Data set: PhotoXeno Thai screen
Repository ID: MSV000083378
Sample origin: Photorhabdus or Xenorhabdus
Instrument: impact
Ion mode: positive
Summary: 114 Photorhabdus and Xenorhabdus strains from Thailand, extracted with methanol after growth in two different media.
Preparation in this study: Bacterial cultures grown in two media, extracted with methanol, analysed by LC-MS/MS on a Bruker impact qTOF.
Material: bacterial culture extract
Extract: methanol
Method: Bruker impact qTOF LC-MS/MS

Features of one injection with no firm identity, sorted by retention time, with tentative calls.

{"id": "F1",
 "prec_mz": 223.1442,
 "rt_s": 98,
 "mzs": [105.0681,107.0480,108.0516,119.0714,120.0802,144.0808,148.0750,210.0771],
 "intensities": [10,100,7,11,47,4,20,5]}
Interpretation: Ranked ion formulas (unconfirmed): C12H19N2O2+ (score 0.23, explains 78%). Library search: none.

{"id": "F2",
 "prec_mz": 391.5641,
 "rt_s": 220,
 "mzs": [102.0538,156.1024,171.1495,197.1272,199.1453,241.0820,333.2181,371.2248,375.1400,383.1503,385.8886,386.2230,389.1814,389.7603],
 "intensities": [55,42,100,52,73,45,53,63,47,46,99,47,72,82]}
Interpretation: By mass alone: 102.0538 C4H8NO2+. Formula: undetermined. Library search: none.

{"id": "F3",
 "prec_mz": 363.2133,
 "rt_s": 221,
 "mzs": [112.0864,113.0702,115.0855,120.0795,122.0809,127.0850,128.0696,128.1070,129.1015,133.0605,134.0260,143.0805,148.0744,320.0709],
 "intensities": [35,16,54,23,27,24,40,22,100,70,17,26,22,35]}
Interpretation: By mass alone: 115.0855 C5H11N2O+. Formula: undetermined. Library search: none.

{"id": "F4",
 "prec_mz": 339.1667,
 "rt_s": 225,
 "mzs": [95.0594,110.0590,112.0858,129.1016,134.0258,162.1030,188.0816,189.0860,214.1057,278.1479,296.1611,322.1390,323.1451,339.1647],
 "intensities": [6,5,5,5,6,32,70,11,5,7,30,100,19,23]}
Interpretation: Precursor loses NH3 to 322.1390, HNCO to 296.1611. Ranked ion formulas (unconfirmed): C15H23N4O5+ (score 0.10, explains 90%). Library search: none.

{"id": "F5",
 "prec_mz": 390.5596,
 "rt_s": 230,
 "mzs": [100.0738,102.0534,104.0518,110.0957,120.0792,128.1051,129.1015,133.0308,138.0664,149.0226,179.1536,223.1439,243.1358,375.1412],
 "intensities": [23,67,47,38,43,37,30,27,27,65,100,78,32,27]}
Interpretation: By mass alone: 102.0534 C4H8NO2+. Formula: undetermined. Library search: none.

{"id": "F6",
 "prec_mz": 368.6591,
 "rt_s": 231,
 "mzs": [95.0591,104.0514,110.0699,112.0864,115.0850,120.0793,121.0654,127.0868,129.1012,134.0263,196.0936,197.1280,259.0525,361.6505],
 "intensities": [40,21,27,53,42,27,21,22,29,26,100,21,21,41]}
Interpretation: By mass alone: 115.0850 C5H11N2O+. Formula: undetermined. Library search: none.

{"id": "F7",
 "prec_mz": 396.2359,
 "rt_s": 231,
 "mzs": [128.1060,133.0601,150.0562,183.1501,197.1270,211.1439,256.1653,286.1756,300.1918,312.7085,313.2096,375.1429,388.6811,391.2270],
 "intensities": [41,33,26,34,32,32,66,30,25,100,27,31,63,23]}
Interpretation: Formula: undetermined. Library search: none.

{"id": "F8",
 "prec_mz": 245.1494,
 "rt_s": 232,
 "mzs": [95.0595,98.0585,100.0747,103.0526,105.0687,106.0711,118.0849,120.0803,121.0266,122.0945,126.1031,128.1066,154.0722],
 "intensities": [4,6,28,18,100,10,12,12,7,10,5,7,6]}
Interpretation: Tentative composition C11H21N2O4+. A better scan would help confirm this. Confidence 0.70.
Fragment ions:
95.0595 C5H7N2+
98.0585 C5H8NO+
100.0747 C5H10NO+
103.0526 C8H7+
105.0687 C8H9+
118.0849 C5H12NO2+
120.0803 C8H10N+
121.0266 C7H5O2+
122.0945 C8H12N+
128.1066 C7H14NO+

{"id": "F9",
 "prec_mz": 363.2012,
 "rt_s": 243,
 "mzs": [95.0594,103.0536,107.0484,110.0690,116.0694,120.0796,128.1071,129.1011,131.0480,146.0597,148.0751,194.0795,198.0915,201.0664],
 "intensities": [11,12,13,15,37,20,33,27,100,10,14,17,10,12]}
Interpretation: By mass alone: 116.0694 C5H10NO2+. Ranked ion formulas (unconfirmed): C18H27N4O4+ (score 0.09, explains 96%). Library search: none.

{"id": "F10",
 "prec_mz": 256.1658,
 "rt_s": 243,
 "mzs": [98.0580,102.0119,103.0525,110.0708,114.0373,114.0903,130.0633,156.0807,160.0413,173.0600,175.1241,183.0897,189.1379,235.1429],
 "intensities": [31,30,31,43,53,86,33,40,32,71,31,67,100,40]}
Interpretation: Formula: undetermined. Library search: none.

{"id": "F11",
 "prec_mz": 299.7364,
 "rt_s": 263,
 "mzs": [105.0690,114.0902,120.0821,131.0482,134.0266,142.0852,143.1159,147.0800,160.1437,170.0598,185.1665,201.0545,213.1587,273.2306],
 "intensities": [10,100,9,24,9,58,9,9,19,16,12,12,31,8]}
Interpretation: Formula: undetermined. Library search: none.

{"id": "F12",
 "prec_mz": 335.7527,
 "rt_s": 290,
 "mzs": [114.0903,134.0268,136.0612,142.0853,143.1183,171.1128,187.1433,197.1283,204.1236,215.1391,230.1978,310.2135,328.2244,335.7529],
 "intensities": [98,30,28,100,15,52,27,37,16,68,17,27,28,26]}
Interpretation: Formula: undetermined. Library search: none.

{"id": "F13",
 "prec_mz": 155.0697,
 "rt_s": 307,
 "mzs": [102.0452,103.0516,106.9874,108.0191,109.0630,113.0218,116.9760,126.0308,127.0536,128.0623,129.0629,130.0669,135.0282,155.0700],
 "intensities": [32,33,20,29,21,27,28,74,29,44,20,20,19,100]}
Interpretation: Ion formula C8H11O3+; adduct and structure open.

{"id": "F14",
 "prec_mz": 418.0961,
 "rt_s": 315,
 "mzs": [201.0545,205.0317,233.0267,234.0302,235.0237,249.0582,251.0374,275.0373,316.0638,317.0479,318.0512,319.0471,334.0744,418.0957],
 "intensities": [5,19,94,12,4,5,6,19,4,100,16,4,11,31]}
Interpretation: Tentative composition C20H20NO7S+. Confidence 0.51.
Fragment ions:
233.0267 C12H9O3S+
249.0582 C13H13O3S+
251.0374 C12H11O4S+
275.0373 C14H11O4S+
316.0638 C16H14NO4S+
317.0479 C16H13O5S+
334.0744 C16H16NO5S+ loss of C4H4O2
418.0957 C20H20NO7S+ precursor

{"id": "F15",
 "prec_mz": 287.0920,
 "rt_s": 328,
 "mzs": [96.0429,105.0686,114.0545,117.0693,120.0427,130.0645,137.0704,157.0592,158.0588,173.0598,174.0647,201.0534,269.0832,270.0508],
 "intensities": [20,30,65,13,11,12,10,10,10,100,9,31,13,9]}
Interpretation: Precursor loses H2O to 269.0832. Formula: undetermined. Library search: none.

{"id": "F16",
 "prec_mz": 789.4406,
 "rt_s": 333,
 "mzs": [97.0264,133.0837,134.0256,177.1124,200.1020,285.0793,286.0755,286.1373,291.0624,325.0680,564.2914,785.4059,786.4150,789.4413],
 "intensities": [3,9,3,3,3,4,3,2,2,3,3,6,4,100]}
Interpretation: Formula: undetermined. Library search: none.

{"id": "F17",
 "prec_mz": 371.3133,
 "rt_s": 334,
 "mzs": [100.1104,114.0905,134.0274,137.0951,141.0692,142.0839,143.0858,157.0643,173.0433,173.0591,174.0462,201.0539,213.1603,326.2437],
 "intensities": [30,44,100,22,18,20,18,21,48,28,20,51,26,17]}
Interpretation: By mass alone: 100.1104 C6H14N+. Formula: undetermined. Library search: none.

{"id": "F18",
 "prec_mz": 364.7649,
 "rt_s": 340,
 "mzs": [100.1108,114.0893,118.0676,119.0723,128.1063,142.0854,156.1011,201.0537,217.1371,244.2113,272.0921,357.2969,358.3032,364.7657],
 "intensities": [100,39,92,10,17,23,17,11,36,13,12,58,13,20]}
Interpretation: By mass alone: 100.1108 C6H14N+. Formula: undetermined. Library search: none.

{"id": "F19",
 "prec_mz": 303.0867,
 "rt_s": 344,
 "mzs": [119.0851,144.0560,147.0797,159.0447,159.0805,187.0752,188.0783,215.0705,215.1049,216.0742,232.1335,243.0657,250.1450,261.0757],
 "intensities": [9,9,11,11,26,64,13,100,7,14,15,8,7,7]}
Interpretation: Likely formula C16H14O6 ([M+H]+, ion C16H15O6+). Confidence 0.80.
Fragment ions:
119.0851 C9H11+
147.0797 C10H11O+
159.0447 C10H7O2+
159.0805 C11H11O+
187.0752 C12H11O2+
215.0705 C13H11O3+ loss of C3H4O3
215.1049 C14H15O2+ loss of C2O4
243.0657 C14H11O4+ loss of C2H4O2
261.0757 C14H13O5+ loss of C2H2O

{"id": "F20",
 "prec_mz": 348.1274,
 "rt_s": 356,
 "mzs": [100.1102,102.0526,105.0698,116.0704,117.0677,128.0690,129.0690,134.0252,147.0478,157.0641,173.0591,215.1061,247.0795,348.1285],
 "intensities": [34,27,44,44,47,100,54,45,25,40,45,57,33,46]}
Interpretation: By mass alone: 116.0704 C5H10NO2+, 102.0526 C4H8NO2+, 100.1102 C6H14N+. Ranked ion formulas (unconfirmed): C18H22NO4S+ (score 0.11, explains 96%). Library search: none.

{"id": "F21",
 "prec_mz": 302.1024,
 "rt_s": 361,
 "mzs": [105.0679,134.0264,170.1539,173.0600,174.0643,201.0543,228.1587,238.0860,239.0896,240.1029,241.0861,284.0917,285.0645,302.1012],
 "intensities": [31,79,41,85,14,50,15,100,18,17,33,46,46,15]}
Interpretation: Precursor loses H2O to 284.0917, CH2O2 + H2O to 238.0860, C5H7NO3 to 173.0600. Ranked ion formulas (unconfirmed): C13H20NO5S+ (score 0.40, explains 93%). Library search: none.

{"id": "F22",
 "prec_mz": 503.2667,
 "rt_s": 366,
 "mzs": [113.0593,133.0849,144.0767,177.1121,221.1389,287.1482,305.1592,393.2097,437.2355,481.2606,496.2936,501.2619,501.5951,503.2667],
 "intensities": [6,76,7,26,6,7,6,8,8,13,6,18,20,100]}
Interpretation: Tentative composition C21H43O13+. Confidence 0.58.
Fragment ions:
113.0593 C6H9O2+
133.0849 C6H13O3+
177.1121 C8H17O4+
221.1389 C10H21O5+
393.2097 C18H33O9+
437.2355 C20H37O10+ loss of CH6O3
503.2667 C21H43O13+ precursor

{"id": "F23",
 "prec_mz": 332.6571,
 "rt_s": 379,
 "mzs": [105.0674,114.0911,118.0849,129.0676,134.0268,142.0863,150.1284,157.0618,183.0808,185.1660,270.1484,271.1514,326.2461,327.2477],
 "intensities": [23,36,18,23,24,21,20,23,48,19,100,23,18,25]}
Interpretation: By mass alone: 118.0849 C5H12NO2+. Formula: undetermined. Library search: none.

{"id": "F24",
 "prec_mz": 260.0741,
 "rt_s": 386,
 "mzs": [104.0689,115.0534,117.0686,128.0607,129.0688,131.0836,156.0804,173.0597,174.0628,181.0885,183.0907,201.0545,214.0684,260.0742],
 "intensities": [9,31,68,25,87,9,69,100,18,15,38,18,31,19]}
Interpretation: Likely formula C14H13NO2S ([M+H]+, ion C14H14NO2S+). Confidence 0.89.
Fragment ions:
115.0534 C9H7+
117.0686 C9H9+
129.0688 C10H9+
131.0836 C10H11+
156.0804 C11H10N+
173.0597 C11H9O2+ loss of C3H5NS
214.0684 C13H12NS+ loss of CH2O2
260.0742 C14H14NO2S+ precursor

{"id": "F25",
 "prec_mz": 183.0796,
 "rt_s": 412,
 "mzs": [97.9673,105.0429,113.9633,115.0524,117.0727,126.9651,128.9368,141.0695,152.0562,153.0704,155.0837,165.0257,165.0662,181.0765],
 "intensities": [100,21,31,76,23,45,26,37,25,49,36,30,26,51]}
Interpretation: Tentative composition C13H11O+. Much of the strong signal is not assigned to this ion.

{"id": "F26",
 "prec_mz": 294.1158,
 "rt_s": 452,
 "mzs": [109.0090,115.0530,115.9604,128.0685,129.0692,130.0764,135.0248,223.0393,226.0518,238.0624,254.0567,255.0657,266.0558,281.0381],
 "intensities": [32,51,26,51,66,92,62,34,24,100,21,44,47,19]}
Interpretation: Precursor loses C5H8 to 226.0518. Ranked ion formulas (unconfirmed): C15H20NO3S+ (score 0.08, explains 67%). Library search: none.

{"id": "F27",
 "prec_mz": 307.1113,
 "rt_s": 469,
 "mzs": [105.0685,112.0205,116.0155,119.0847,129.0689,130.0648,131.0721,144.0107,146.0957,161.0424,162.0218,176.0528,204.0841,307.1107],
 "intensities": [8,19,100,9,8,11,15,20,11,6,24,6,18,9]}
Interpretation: Ranked ion formulas (unconfirmed): C15H19N2O3S+ (score 0.29, explains 97%). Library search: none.

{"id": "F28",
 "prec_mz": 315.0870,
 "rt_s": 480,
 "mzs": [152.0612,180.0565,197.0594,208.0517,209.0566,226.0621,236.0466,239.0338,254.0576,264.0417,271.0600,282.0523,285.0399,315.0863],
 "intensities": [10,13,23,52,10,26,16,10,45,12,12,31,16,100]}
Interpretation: Ranked ion formulas (unconfirmed): C17H16ClN2O2+ (score 0.45, explains 96%); C17H15O6+ (score 0.17, explains 96%); C14H19O6S+ (score 0.16, explains 96%). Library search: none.

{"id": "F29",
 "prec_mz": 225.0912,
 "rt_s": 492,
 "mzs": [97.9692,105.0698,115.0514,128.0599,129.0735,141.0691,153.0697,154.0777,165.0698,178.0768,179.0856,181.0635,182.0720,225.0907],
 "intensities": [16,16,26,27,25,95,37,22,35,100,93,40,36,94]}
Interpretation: Tentative composition C15H13O2+. Confidence 0.82.
Fragment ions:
105.0698 C8H9+
141.0691 C11H9+ loss of C4H4O2
153.0697 C12H9+ loss of C3H4O2
165.0698 C13H9+ loss of C2H4O2
179.0856 C14H11+ loss of CH2O2
181.0635 C13H9O+ loss of C2H4O
225.0907 C15H13O2+ precursor
